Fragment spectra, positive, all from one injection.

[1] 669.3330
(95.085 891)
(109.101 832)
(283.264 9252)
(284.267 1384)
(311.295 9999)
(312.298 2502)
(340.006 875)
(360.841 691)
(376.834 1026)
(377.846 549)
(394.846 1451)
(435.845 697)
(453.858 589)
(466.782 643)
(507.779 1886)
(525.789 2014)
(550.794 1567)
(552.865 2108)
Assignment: By mass alone: 109.101 C8H13+, 95.085 C7H11+. Candidate ion formulas, none certain: C30H53O16+ (36% of fragment height). Retention 87.2 min.

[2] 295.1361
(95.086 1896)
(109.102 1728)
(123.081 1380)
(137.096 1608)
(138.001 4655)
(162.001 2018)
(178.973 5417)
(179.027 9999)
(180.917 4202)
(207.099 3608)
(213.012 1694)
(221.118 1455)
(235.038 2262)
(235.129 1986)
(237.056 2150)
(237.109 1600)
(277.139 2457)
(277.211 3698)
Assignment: By mass alone: 123.081 C8H11O+, 109.102 C8H13+, 95.086 C7H11+. Retention 87.2 min.

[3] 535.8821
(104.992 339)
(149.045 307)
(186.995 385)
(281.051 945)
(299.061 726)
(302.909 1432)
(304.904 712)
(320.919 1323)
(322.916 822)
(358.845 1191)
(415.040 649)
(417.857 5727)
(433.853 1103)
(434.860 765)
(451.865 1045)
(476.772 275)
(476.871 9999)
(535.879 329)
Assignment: Reads as inorganic or metal-containing ion. Estimated probability 0.80. Retention 87.2 min.

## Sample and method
Organism or sample type: Homo sapiens
Instrument: LTQ Orbitrap Velos
Study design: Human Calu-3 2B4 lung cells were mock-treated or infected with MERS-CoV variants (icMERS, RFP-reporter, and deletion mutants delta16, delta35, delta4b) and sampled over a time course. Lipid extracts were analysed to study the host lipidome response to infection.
Treatment: icMERS-CoV infection
Material: Calu-3 2B4 cells
Method: lipidomics, positive mode
Time: 7 hours
Data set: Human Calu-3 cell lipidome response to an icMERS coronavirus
